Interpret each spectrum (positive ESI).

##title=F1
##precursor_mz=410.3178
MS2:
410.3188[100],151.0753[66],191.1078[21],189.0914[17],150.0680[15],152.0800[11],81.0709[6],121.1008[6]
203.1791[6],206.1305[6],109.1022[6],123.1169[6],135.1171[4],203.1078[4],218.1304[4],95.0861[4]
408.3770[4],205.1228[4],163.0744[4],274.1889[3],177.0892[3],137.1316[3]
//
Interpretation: Low-mass fragments fit 135.1171 C10H15+, 123.1169 C9H15+, 121.1008 C9H13+, 95.0861 C7H11+. tR 8.4 min.

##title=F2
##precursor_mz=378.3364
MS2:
154.1224[100] C9H16NO+,378.3380[96] C24H44NO2+ (precursor),376.3205[24],225.2214[9] C15H29O+,155.1277[8],110.0606[7] C6H8NO+,360.3267[4] C24H42NO+,376.3579[4]
//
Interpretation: Ion C24H44NO2+, likely [M+H]+ of C24H43NO2; structure open. Confidence 0.73. tR 8.4 min.

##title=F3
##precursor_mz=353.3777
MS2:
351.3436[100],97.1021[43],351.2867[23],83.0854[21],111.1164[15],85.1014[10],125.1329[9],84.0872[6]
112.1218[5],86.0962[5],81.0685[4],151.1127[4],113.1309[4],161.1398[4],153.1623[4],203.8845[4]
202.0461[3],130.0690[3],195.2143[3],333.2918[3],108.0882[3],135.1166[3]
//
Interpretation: Best ion formula, uncertain: C24H49O+. This scan alone may not settle the call. Much of the strong signal is not assigned to this ion. tR 8.4 min.

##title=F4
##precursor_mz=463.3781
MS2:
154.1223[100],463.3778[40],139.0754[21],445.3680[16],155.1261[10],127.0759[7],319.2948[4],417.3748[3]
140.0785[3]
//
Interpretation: Best ion formula, uncertain: C29H51O4+. This scan alone may not settle the call. Much of the strong signal is not assigned to this ion. tR 8.4 min.

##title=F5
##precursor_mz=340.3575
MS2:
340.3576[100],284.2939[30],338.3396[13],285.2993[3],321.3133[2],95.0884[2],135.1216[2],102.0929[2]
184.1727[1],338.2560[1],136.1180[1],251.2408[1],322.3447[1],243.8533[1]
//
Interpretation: Best ion formula, uncertain: C22H46NO+. This scan alone may not settle the call. tR 8.5 min.

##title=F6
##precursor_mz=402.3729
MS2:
402.3718[100] C27H48NO+ (precursor),154.1229[65] C9H16NO+,166.1219[42] C10H16NO+,138.1284[16] C9H16N+,192.1371[9],388.3475[5],137.0987[5],109.0967[4]
235.2514[4],313.3163[3],117.0701[3] C9H9+,193.1521[3],275.2785[3],110.0606[2],220.1563[2],194.1540[2]
213.1632[2],400.3399[2],135.0892[2],167.1239[2],206.1568[2],261.2573[2]
//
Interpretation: Best ion formula, uncertain: C27H48NO+. Confidence 0.90. tR 8.5 min.
Possible structures for C27H47NO [M+H]+ (probability): CC(C)CCCC(C)C1CCC2C3C(C)CC4NC(=O)CCC4(C)C3CCC12C 0.12 | CC(C)CCCCC1CC(C)C2C3CCC4N(C)C(=O)CCC4(C)C3CCC12C 0.06 | none of these 0.82

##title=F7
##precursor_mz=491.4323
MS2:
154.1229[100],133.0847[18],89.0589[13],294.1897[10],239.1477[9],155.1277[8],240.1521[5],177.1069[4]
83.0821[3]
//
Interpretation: Best ion formula, uncertain: C28H59O6+. This scan alone may not settle the call. Much of the strong signal is not assigned to this ion. tR 8.5 min.

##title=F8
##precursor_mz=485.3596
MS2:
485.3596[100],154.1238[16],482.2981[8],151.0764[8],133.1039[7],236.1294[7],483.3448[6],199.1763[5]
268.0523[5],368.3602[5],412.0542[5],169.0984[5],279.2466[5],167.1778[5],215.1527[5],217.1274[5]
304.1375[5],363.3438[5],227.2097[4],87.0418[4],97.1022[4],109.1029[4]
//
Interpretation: Best ion formula, uncertain: C29H50NaO4+. This ion alone may not settle the call. tR 8.5 min.

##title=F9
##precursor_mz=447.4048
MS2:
447.4032[100] C26H55O5+ (precursor),195.1224[94] C8H19O5+,89.0600[87],133.0867[52],177.1140[27],85.1010[27] C6H13+,427.3579[26],107.0717[24]
165.0895[19],445.2340[18],127.1499[17],154.1235[16],120.0844[16],420.2572[14],151.0948[13],444.3810[12]
445.3616[12],167.0697[11],445.3252[10],123.1289[9],180.1018[8],400.3514[8]
//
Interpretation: Best ion formula, uncertain: C26H55O5+. Confidence 0.62. tR 8.5 min.
Possible structures for C26H54O5 [M+H]+ (probability): 2-[2-[2-(2-octadecoxyethoxy)ethoxy]ethoxy]ethanol, CCCCCCCCCCCCCCCCCCOCCOCCOCCOCCO 0.38 | none of these 0.62

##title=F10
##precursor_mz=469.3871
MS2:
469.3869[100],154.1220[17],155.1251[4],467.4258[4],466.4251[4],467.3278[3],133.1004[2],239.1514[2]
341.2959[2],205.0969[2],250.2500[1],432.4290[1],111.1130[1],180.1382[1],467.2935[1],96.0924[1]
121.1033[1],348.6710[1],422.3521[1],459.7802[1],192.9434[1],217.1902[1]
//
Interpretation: Ion formula C26H54NaO5+; adduct and structure open. This ion alone may not settle the call. tR 8.5 min.

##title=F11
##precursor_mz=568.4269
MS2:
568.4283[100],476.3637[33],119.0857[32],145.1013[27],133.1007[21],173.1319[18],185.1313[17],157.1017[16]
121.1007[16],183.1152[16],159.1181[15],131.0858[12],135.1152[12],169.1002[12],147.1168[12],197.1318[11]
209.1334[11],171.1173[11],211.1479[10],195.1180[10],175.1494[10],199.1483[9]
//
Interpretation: Low-mass fragments fit 171.1173 C13H15+, 157.1017 C12H13+, 147.1168 C11H15+, 145.1013 C11H13+, 131.0858 C10H11+, 119.0857 C9H11+. tR 8.5 min.

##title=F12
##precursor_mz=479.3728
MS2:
129.0539[100] C6H9O3+,479.3726[65] C29H51O5+ (precursor),127.0748[58] C7H11O2+,85.1008[32] C6H13+,135.1156[26],419.3576[21],213.1493[19] C12H21O3+,149.1337[18]
99.1184[17],307.2986[16],335.3005[15],289.2980[14],139.0756[14] C8H11O2+,128.0782[13],111.1183[12],141.0552[12] C7H9O3+
177.1652[12],353.3046[11] C22H41O3+,127.1462[11],81.0709[11] C6H9+,169.1940[10],186.1157[10]
//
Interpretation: Best ion formula, uncertain: C29H51O5+. Confidence 0.59. tR 8.5 min.
Possible structures for C29H50O5 [M+H]+ (probability): Homocastasterone, CCC(C(C)C)C(O)C(O)C(C)C1CCC2C3CC(=O)C4CC(O)C(O)CC4(C)C3CCC12C 0.26 | CCC(C(C)C)C(O)C(O)C(C)C1CCC2C3CC(=O)C4(O)CC(O)CCC4(C)C3CCC12C 0.04 | none of these 0.70

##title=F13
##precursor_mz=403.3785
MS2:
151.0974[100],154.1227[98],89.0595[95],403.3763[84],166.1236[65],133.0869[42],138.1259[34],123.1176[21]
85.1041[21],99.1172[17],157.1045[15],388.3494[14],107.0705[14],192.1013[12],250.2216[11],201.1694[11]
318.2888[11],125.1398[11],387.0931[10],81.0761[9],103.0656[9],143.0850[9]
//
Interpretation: Low-mass fragments fit 154.1227 C9H16NO+, 107.0705 C4H11O3+, 99.1172 C7H15+, 89.0595 C4H9O2+. tR 8.5 min.

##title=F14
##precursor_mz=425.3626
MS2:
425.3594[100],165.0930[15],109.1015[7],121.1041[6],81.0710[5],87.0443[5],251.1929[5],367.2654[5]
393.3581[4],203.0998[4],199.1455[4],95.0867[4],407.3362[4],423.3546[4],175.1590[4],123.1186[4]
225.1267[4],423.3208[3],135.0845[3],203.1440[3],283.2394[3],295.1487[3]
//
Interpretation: Low-mass fragments fit 109.1015 C8H13+, 87.0443 C4H7O2+. tR 8.5 min.

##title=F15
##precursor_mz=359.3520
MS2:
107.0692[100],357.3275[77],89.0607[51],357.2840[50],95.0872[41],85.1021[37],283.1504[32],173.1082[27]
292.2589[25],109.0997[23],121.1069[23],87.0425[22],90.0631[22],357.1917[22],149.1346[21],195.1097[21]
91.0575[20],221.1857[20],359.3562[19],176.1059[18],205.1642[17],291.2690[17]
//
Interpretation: Ion formula C22H47O3+; adduct and structure open. This scan alone may not settle the call. Much of the strong signal is not assigned to this ion. tR 8.6 min.

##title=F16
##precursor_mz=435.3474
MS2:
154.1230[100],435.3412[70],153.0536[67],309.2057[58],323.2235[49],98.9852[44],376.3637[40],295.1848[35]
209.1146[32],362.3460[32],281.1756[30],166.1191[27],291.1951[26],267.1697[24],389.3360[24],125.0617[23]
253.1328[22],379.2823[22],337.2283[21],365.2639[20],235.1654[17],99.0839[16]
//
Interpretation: Low-mass fragments fit 154.1230 C9H16NO+. tR 8.6 min.

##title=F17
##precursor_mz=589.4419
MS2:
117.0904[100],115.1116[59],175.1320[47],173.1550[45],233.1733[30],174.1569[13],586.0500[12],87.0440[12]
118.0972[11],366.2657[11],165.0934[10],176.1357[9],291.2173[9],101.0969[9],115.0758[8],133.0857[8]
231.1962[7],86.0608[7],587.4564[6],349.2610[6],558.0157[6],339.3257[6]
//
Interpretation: Low-mass fragments fit 133.0857 C6H13O3+, 118.0972 C4H12N3O+, 115.1116 C7H15O+, 115.0758 C6H11O2+, 87.0440 C4H7O2+. tR 8.6 min.

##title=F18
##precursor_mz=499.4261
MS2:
160.0757[100] C10H10NO+,497.3787[56],499.4255[39] C32H55N2O2+ (precursor),161.0780[14],177.1028[10] C10H13N2O+,482.4590[9],125.1318[5] C9H17+,319.3385[5]
482.3954[5],366.3803[4],81.0678[4],497.3350[3],249.1403[3],230.1617[3],399.2401[3],166.1184[3]
//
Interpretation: Likely N-behenoyl-5-hydroxytryptamide, CCCCCCCCCCCCCCCCCCCCCC(=O)NCCc1c[nH]c2ccc(O)cc12 or a close isomer (C32H54N2O2, [M+H]+). Class: Indoles and derivatives. This scan alone may not settle the call. Confidence 0.70. tR 8.6 min.
Possible structures for C32H54N2O2 [M+H]+ (probability): N-behenoyl-5-hydroxytryptamide, CCCCCCCCCCCCCCCCCCCCCC(=O)NCCc1c[nH]c2ccc(O)cc12 0.38 | none of these 0.62

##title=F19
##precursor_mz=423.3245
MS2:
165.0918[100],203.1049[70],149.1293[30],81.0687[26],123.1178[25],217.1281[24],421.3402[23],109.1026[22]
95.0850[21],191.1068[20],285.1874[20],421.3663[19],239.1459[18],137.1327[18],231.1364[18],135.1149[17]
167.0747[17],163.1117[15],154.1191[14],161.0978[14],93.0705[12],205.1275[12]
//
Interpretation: Best ion formula, uncertain: C29H43O2+. This scan alone may not settle the call. tR 8.6 min.

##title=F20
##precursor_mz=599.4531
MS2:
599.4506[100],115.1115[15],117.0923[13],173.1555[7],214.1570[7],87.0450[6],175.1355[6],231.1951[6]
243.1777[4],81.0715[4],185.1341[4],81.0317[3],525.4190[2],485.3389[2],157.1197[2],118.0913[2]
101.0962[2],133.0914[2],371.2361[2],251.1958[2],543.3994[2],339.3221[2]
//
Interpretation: Low-mass fragments fit 115.1115 C7H15O+, 101.0962 C6H13O+. tR 8.6 min.

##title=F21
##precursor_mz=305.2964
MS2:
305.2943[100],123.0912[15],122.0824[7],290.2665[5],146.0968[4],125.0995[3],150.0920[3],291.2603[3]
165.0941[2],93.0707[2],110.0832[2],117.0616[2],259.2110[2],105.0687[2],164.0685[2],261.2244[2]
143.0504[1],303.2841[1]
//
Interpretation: Best ion formula, uncertain: C20H37N2+. This scan alone may not settle the call. tR 8.6 min.

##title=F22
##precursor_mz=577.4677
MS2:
339.3260[100] C22H43O2+,340.3284[30],86.0603[22],117.0921[19] C6H13O2+,334.2442[12],175.1320[11],577.4633[10] C32H65O8+ (precursor),339.2897[10]
352.2545[8],559.4740[8],131.0972[8],558.4714[6],291.2167[6] C15H31O5+,353.2588[6],117.0545[6] C5H9O3+,233.1795[6]
575.3795[5],226.1635[5],202.1403[4],575.4338[4],277.2286[4],124.0041[4]
//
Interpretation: Best ion formula, uncertain: C32H65O8+. This scan alone may not settle the call. Confidence 0.79. tR 8.6 min.

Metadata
Sample origin: Homo sapiens
Acquired on: maXis impact HD
This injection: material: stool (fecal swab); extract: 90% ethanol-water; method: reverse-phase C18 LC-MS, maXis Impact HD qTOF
Study: American Gut Phase 1 - Metabolomics
